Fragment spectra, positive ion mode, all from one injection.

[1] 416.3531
strong (>30%): 416.3512 [C27H46NO2+ (precursor)]
medium (5-30%): 126.1282 [C8H16N+] 147.1174 [C11H15+] 159.1145 161.1327 [C12H17+] 230.1220 255.2102 [C19H27+ loss of C8H19NO2] 273.2216 [C19H29O+ loss of C8H17NO] 398.3409 [C27H44NO+ loss of H2O] 399.3472
weak (<5%): 143.0864 162.1373 272.1838 274.2220
-> [M+H]+ of C27H45NO2; best candidate, uncertain: Tomatidine, CC1CCC2(NC1)OC1CC3C4CCC5CC(O)CCC5(C)C4CCC3(C)C1C2C. Class: Steroids and steroid derivatives. Eluted at 6.7 min.
Candidates for C27H45NO2 [M+H]+, with the chance of each: 58% Tomatidine, CC1CCC2(NC1)OC1CC3C4CCC5CC(O)CCC5(C)C4CCC3(C)C1C2C; 6% C=C(CN)CCC1OC2CC3C4CCC5CC(O)CCC5(C)C4CCC3(C)C2C1C; 5% Teinemine, CC1CCC(C(C)C2C(O)CC3C4CC=C5CC(O)CCC5(C)C4CCC32C)NC1; 31% none of these

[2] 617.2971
strong (>30%): 148.0745 [C9H10NO+] 166.0850 [C9H12NO2+]
medium (5-30%): 120.0812 [C8H10N+] 149.0777 180.1034 273.1578 [C16H21N2O2+] 281.1285 [C17H17N2O2+] 283.1419 [C17H19N2O2+] 291.1711 [C16H23N2O3+] 299.1377 [C17H19N2O3+] 301.1521 302.1567 357.1448
weak (<5%): 167.0865
-> Ion C34H41N4O7+, likely [M+H]+ of C34H40N4O7; structure open. This scan alone may not settle the call. Eluted at 7.1 min.
Candidates for C34H40N4O7 [M+H]+, with the chance of each: 13% CCC1=C(C)C(Cc2[nH]c(C3c4[nH]c(Cc5[nH]c(C=O)c(C)c5CC)c(C)c4C(=O)C3C(=O)O)c(CCC(=O)O)c2C)NC1=O (in silico); 87% none of these

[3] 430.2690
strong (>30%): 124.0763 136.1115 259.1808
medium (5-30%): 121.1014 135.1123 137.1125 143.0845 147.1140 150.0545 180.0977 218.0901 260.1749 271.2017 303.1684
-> Low-mass fragments fit 136.1115 C9H14N+, 124.0763 C7H10NO+, 121.1014 C9H13+. Formula candidates: C24H36N3O4+ 0.17. Eluted at 6.6 min.

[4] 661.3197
strong (>30%): 202.0830 315.1669 357.1415 369.1422
medium (5-30%): 148.0735 [C7H11NNaO+] 180.1006 [C10H14NO2+] 203.0847 316.1699 327.1666 328.1700 358.1437 367.1585 661.3177 [C34H46N4NaO8+ (precursor)]
weak (<5%): 155.0695 [C8H11O3+]
-> Tentative composition C34H46N4NaO8+. Eluted at 6.3 min.

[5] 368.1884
strong (>30%): 132.0113 [C4H6NO2S+] 308.1676 [C17H26NO2S+ loss of C2H4O2] 322.1822 [C18H28NO2S+ loss of CH2O2]
medium (5-30%): 105.0691 [C8H9+] 117.0701 [C9H9+] 131.0134 134.0085 145.0992 146.0264 [C5H8NO2S+] 160.0435 [C6H10NO2S+] 187.1464 [C14H19+ loss of C5H11NO4S] 192.0293 [C9H6NO4+ loss of C10H24S] 262.1634 [C16H24NS+ loss of C3H6O4] 368.1896 [C19H30NO4S+ (precursor)]
-> Ion C19H30NO4S+, likely [M+H]+ of C19H29NO4S; structure open. Eluted at 6.5 min.

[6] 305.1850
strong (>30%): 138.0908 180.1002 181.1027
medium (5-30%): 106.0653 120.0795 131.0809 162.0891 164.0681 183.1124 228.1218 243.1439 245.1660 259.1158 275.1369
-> Low-mass fragments fit 106.0653 C7H8N+. Eluted at 6.6 min.

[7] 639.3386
strong (>30%): 180.1018 [C10H14NO2+] 347.1596 [C18H23N2O5+]
medium (5-30%): 168.0647 [C8H10NO3+] 181.1045 348.1636 470.2637 [C26H36N3O5+ loss of C8H11NO3]
weak (<5%): 305.1853 345.1806
-> Ion C34H47N4O8+, likely [M+H]+ of C34H46N4O8; structure open. Eluted at 6.4 min.

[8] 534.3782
strong (>30%): 180.1000 [C10H14NO2+] 299.2340 [C21H31O+] 456.3429 474.3560 [C29H48NO4+ loss of C2H4O2] 516.3683 [C31H50NO5+ loss of H2O] 534.3779 [C31H52NO6+ (precursor)]
medium (5-30%): 161.0963 [C11H13O+] 166.0869 [C9H12NO2+] 178.1250 255.2122 317.2502 350.0997 427.3196 [C28H43O3+ loss of C3H9NO3] 475.3570
-> Tentative composition C31H52NO6+. Eluted at 6.2 min.

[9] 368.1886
strong (>30%): 132.0112 [C4H6NO2S+] 308.1673 [C17H26NO2S+ loss of C2H4O2] 322.1813 [C18H28NO2S+ loss of CH2O2]
medium (5-30%): 105.0689 [C8H9+] 116.0706 [C5H10NO2+] 117.0686 [C9H9+] 119.0840 [C9H11+] 131.0856 [C10H11+] 133.0121 145.0995 [C11H13+] 146.0259 [C5H8NO2S+] 187.1465 [C14H19+ loss of C5H11NO4S] 262.1623 [C16H24NS+ loss of C3H6O4] 368.1876 [C19H30NO4S+ (precursor)]
-> Ion C19H30NO4S+, likely [M+H]+ of C19H29NO4S; structure open. Eluted at 6.6 min.

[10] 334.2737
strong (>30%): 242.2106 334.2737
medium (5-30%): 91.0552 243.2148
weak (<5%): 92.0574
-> Formula candidates: C21H36NO2+ 0.77. The first would be C21H35NO2 as [M+H]+. Under C21H36NO2+: peaks explained: 242.2106 C14H28NO2+, 91.0552 C7H7+. Eluted at 6.2 min.

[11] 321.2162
strong (>30%): 136.1114 [C9H14N+ loss of C9H15NO3] 196.1322 [C11H18NO2+ loss of C7H11NO]
medium (5-30%): 137.1157 178.1219 [C11H16NO+ loss of C7H13NO2] 197.1353 261.1941 [C16H25N2O+ loss of C2H4O2]
weak (<5%): 108.0809 119.0848 [C9H11+] 122.0965 123.1067 126.0902 [C7H12NO+ loss of C11H17NO2] 150.1268 168.1024 262.1983
-> Tentative composition C18H29N2O3+. Eluted at 6.0 min.

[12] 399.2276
strong (>30%): 107.0492 [C7H7O+] 168.1017 [C9H14NO2+]
medium (5-30%): 108.0811 [C7H10N+] 150.0912 [C9H12NO+] 169.1045 233.1641 [C14H21N2O+ loss of C9H10O3] 274.1431 [C16H20NO3+ loss of C7H11NO] 275.1743 [C16H23N2O2+ loss of C7H8O2] 293.1850 [C16H25N2O3+ loss of C7H6O]
weak (<5%): 126.0910 166.0866
-> Ion C23H31N2O4+, likely [M+H]+ of C23H30N2O4; structure open. Eluted at 6.1 min.

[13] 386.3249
strong (>30%): 386.3252 [C22H44NO4+ (precursor)]
medium (5-30%): 216.1945 [C12H26NO2+ loss of C10H18O2]
weak (<5%): 107.0851 [C8H11+] 119.0871 160.1107 [C11H14N+] 180.0996 187.1539 198.1841 [C12H24NO+ loss of C10H20O3] 214.1775 217.1994 253.1185 260.1238 353.2401 368.3109
-> Tentative composition C22H44NO4+. Eluted at 5.9 min.

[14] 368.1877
strong (>30%): 132.0122 [C4H6NO2S+] 308.1654 [C17H26NO2S+ loss of C2H4O2] 368.1850 [C19H30NO4S+ (precursor)]
medium (5-30%): 111.0263 [C6H7S+] 121.1042 131.0863 [C10H11+] 133.1022 161.1333 180.1010 [C10H14NO2+ loss of C9H16O2S] 192.0291 [C9H6NO4+ loss of C10H24S] 224.0570 262.1581 [C19H20N+ loss of H10O4S] 322.1757 323.1825
-> Ion C19H30NO4S+, likely [M+H]+ of C19H29NO4S; structure open. This scan alone may not settle the call. Eluted at 6.8 min.

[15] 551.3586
strong (>30%): 301.1908 [C18H25N2O2+] 426.2752 551.3585 [C32H47N4O4+ (precursor)]
medium (5-30%): 299.1742 [C18H23N2O2+] 300.1818 302.1931 427.2769
weak (<5%): 428.2797
-> Tentative composition C32H47N4O4+. Eluted at 6.1 min.

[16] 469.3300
strong (>30%): 107.0848 [C8H11+] 133.1018 [C10H13+] 145.1005 [C11H13+] 147.1161 [C11H15+] 161.0946 [C11H13O+] 161.1315 [C12H17+] 180.1004 185.1313 [C14H17+] 187.1463 [C14H19+] 199.1470 [C15H19+] 201.1621 [C15H21+] 203.1405 213.1633 [C16H21+]
medium (5-30%): 405.3137 [C29H41O+ loss of CH2O2 + H2O]
-> Ion formula C30H45O4+; adduct and structure open. Class: Prenol lipids. Eluted at 6.6 min.
Candidates for C30H46O5 [M+H-H2O]+, with the chance of each: 11% Quillaic acid, CC1(C)CCC2(C(=O)O)C(O)CC3(C)C(=CCC4C5(C)CCC(O)C(C)(C=O)C5CCC43C)C2C1; 89% none of these

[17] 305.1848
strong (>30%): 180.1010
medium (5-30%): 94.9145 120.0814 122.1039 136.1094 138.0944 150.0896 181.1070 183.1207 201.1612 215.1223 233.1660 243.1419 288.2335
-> Low-mass fragments fit 120.0814 C8H10N+. Formula candidates: C17H25N2O3+ 0.13. Eluted at 6.6 min.

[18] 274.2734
strong (>30%): 274.2727 [C16H36NO2+ (precursor)]
medium (5-30%): 102.0937 106.0854 [C4H12NO2+ loss of C12H24] 212.2319 230.2444 256.2624 [C16H34NO+ loss of H2O]
weak (<5%): 107.0908 142.0759 163.0757 188.0952 203.1496 207.0724 231.2520 241.9588
-> Ion C16H36NO2+, likely [M+H]+ of C16H35NO2; structure open. Eluted at 7.0 min.
Candidates, with the chance of each: 11% Lauryldiethanolamine, CCCCCCCCCCCCN(CCO)CCO as [M+H]+; 7% Palmitic acid, CCCCCCCCCCCCCCCC(=O)O as [M+NH4]+; 82% none of these

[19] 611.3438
strong (>30%): 168.1014 [C9H14NO2+] 180.1009 [C10H14NO2+] 293.1844 [C16H25N2O3+]
medium (5-30%): 108.0812 [C7H10N+] 150.0910 [C9H12NO+] 169.1035 181.1049 275.1744 [C16H23N2O2+] 294.1857 305.1846 [C17H25N2O3+]
weak (<5%): 126.0911 [C7H12NO+] 233.1649 [C14H21N2O+] 276.1779 305.1488 [C16H21N2O4+]
-> Tentative composition C33H47N4O7+. Class: Tetrapyrroles and derivatives. Eluted at 6.5 min.

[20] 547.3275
strong (>30%): 255.1474 [C16H19N2O+] 422.2428 [C25H32N3O3+ loss of C7H11NO] 423.2455 547.3288 [C32H43N4O4+ (precursor)]
medium (5-30%): 256.1499 424.2489
weak (<5%): 271.1394 300.1845 362.2208 [C23H28N3O+ loss of C9H15NO3] 545.3409
-> Ion C32H43N4O4+, likely [M+H]+ of C32H42N4O4; structure open. Eluted at 6.8 min.

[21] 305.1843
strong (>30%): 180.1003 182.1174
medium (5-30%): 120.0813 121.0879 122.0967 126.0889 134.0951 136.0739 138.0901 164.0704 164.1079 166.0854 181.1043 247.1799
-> Low-mass fragments fit 122.0967 C8H12N+, 120.0813 C8H10N+. Formula candidates: C17H25N2O3+ 0.13. Eluted at 6.1 min.

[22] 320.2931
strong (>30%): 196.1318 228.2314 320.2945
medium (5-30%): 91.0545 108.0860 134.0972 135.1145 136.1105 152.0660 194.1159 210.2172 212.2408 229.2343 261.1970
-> Ion C21H38NO+, likely [M]+ of C21H38NO; structure open. Eluted at 6.2 min.

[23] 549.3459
strong (>30%): 299.1757 [C18H23N2O2+] 300.1844 549.3446 [C32H45N4O4+ (precursor)]
medium (5-30%): 301.1861 424.2583 [C25H34N3O3+ loss of C7H11NO] 425.2657 [C27H37O4+ loss of C5H8N4] 426.2701
weak (<5%): 302.1888
-> Ion C32H45N4O4+, likely [M+H]+ of C32H44N4O4; structure open. This scan alone may not settle the call. Eluted at 6.0 min.

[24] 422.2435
strong (>30%): 130.0651 [C9H8N+] 168.1013 [C9H14NO2+] 180.1012 [C10H14NO2+]
medium (5-30%): 108.0797 [C7H10N+] 126.0902 [C7H12NO+] 169.1023 215.1783 [C16H23+] 293.1808
weak (<5%): 131.0673 199.1446 [C10H19N2O2+] 275.1732 [C16H23N2O2+ loss of C9H9NO] 286.0271 289.1198 295.1429 [C18H19N2O2+ loss of C7H13NO]
-> Ion C25H32N3O3+, likely [M+H]+ of C25H31N3O3; structure open. Eluted at 7.1 min.

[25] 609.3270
strong (>30%): 180.1010 [C10H14NO2+] 303.1689 [C17H23N2O3+]
medium (5-30%): 124.0758 [C7H10NO+] 181.1034 182.0804 [C9H12NO3+] 304.1726 484.2390 [C26H34N3O6+ loss of C7H11NO]
weak (<5%): 287.1391 305.1808 317.1489 [C17H21N2O4+] 485.2490
-> Ion C33H45N4O7+, likely [M+H]+ of C33H44N4O7; structure open. Class: Tetrapyrroles and derivatives. Eluted at 5.9 min.
Candidates for C33H44N4O7 [M+H]+, with the chance of each: 30% CCC1=C(C)C(Cc2[nH]c(Cc3[nH]c(CC4NC(=O)C(C)=C4CCO)c(C)c3CCC(=O)O)c(CCC(=O)O)c2C)NC1=O; 4% CC=C1C(=O)NC(Cc2[nH]c(Cc3[nH]c(=CC4NC(=O)C(C)C4CC)c(=CO)c3CCC(=O)O)c(CCC(=O)O)c2C)C1C; 4% CCC1C(=O)NC(Cc2[nH]c(Cc3[nH]c(C=C4NC(=O)C(C)C4CC)c(C)c3CCC(=O)O)c(CCC(=O)O)c2C)C1=CO; 62% none of these

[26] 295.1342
strong (>30%): 107.0495 [C7H7O+ loss of C12H12O2] 121.0648 [C8H9O+ loss of C11H10O2]
medium (5-30%): 103.0556 105.0709 [C8H9+ loss of C11H10O3] 108.0556 122.0682 133.0646 [C9H9O+ loss of C10H10O2] 145.0645 [C10H9O+ loss of C9H10O2] 147.0808 [C10H11O+ loss of C9H8O2] 149.0601 [C9H9O2+ loss of C10H10O] 171.0784 173.0585 [C11H9O2+ loss of C8H10O] 187.0771 188.0814
-> Ion C19H19O3+, likely [M+H]+ of C19H18O3; structure open. Eluted at 6.8 min.

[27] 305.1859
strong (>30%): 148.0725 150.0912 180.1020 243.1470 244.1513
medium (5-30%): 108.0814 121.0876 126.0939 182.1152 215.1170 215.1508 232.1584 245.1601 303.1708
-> Low-mass fragments fit 108.0814 C7H10N+. Formula candidates: C17H25N2O3+ 0.36. Eluted at 6.4 min.

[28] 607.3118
strong (>30%): 166.0854 [C9H12NO2+]
medium (5-30%): 148.0752 [C9H10NO+] 149.0791 150.0889 167.0906 168.1011 [C9H14NO2+] 180.1021 [C10H14NO2+] 273.1578 [C16H21N2O2+] 275.1743 [C16H23N2O2+] 291.1699 [C16H23N2O3+] 293.1846 [C16H25N2O3+] 301.1536 [C17H21N2O3+] 315.0488 482.2273
-> Tentative composition C33H43N4O7+. Class: Tetrapyrroles and derivatives. Eluted at 6.4 min.

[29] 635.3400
strong (>30%): 180.1004 202.0821 331.1604
medium (5-30%): 148.0730 [C7H11NNaO+] 164.0690 181.1075 303.1658 315.1643 327.1669 329.1483 332.1624 343.1596 347.1598 635.3395 [C33H48N4NaO7+ (precursor)]
-> Tentative composition C33H48N4NaO7+. Eluted at 6.3 min.

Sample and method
Organisms in the study include: Homo sapiens, Rattus norvegicus
Instrument: maXis
Preparation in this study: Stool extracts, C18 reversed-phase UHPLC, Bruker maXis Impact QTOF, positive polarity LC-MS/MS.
Material: stool
Method: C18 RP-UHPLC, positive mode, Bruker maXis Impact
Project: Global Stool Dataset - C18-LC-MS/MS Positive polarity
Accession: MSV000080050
